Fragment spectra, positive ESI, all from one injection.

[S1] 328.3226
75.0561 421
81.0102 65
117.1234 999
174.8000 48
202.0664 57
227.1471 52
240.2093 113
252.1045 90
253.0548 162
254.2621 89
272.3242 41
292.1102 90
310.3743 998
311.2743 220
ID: The ion is C20H42NO2+. Much of the strong signal is not assigned to this ion. It comes off at 13.6 min.

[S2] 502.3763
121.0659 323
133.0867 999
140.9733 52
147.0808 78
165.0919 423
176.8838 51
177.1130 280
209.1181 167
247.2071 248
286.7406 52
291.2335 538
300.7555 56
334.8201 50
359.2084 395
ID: [M+NH4]+ of C27H48O7; a weak lead is CCCCCCCCCc1ccc(OCCOCCOCCOCCOCCOCCO)cc1 or something close to it. It comes off at 13.6 min.
Peak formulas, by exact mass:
- 121.0659 C8H9O+
- 147.0808 C10H11O+
- 165.0919 C10H13O2+
- 209.1181 C12H17O3+
- 247.2071 C17H27O+
- 359.2084 C18H31O7+
Structure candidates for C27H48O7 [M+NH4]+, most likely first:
- CCCCCCCCCc1ccc(OCCOCCOCCOCCOCCOCCO)cc1 37%
- CCCCCCC(C)(C)c1ccc(OCCOCCOCCOCCOCCOCCO)cc1 29%
- CCC(C)CCC(CC)c1ccc(OCCOCCOCCOCCOCCOCCO)cc1 4%
- something else 30%

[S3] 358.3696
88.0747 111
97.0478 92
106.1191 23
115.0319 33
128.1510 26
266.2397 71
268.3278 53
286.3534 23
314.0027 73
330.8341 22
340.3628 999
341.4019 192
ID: Tentative composition C22H48NO2+. It comes off at 13.6 min.

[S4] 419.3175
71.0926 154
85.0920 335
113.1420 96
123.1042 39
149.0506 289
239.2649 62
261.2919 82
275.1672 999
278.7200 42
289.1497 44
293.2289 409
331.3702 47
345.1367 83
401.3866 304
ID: The ion is C26H43O4+. This scan alone may not settle the call. Much of the strong signal is not assigned to this ion. It comes off at 13.6 min.

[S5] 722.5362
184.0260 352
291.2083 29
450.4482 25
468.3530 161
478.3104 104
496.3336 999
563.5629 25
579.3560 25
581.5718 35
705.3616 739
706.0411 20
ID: Tentative composition C38H77NO9P+. This scan alone may not settle the call. Much of the strong signal is not assigned to this ion. It comes off at 13.7 min.

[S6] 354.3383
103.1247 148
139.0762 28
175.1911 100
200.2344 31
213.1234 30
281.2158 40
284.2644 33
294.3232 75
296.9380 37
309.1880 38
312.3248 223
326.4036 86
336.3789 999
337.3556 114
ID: Tentative composition C22H44NO2+. This scan alone may not settle the call. Much of the strong signal is not assigned to this ion. It comes off at 13.7 min.

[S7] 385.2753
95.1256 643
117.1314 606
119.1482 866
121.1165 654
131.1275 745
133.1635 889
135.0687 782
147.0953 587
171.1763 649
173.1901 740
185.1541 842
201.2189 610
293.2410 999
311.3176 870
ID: Tentative composition C25H37O3+. Much of the strong signal is not assigned to this ion. It comes off at 13.7 min.

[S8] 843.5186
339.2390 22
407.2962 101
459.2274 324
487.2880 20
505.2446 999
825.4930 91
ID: Tentative composition C46H77NaO10P+. This scan alone may not settle the call. It comes off at 13.7 min.

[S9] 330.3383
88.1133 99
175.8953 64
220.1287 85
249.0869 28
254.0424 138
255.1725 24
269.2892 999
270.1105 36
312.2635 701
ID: Tentative composition C20H44NO2+. Much of the strong signal is not assigned to this ion. It comes off at 13.8 min.

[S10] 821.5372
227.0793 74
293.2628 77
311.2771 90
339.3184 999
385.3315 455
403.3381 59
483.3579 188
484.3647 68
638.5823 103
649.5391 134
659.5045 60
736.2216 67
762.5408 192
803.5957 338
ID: The ion is C46H78O10P+. This scan alone may not settle the call. It comes off at 13.8 min.

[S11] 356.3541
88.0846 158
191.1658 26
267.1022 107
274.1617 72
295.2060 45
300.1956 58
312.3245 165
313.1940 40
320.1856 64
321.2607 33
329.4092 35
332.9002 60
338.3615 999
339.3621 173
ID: The ion is C22H46NO2+. This scan alone may not settle the call. Much of the strong signal is not assigned to this ion. It comes off at 13.8 min.

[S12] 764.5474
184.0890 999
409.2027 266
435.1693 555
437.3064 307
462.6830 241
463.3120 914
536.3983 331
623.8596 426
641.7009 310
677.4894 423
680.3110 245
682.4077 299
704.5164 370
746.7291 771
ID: Tentative composition C40H79NO10P+. It comes off at 13.9 min.

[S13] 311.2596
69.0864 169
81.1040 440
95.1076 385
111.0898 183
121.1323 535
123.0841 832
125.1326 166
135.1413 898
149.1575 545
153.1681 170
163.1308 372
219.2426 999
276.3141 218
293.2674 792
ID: The ion is C19H35O3+. This scan alone may not settle the call. Much of the strong signal is not assigned to this ion. It comes off at 13.9 min.

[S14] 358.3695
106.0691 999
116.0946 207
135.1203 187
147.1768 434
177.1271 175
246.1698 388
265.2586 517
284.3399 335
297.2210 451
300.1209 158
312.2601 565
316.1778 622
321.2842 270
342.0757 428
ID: Tentative composition C22H48NO2+. This scan alone may not settle the call. It comes off at 14.0 min.

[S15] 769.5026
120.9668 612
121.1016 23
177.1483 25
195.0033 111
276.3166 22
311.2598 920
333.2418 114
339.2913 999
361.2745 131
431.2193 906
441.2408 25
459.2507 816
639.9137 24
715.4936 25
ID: Tentative composition C40H75NaO10P+. Likely class: Glycerophospholipids. It comes off at 14.0 min.
Peak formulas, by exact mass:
- 195.0033 C3H9NaO6P+
- 311.2598 C19H35O3+
- 333.2418 C19H34NaO3+
- 339.2913 C21H39O3+
- 361.2745 C23H37O3+
- 431.2193 C19H37NaO7P+
- 459.2507 C21H41NaO7P+

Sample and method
Organism or sample type: Homo sapiens
MS platform: LTQ Orbitrap Velos
Treatment: viral protein orf6 plasmid
Material: cells
Time: 48 h
Strain: HEK293T
Study: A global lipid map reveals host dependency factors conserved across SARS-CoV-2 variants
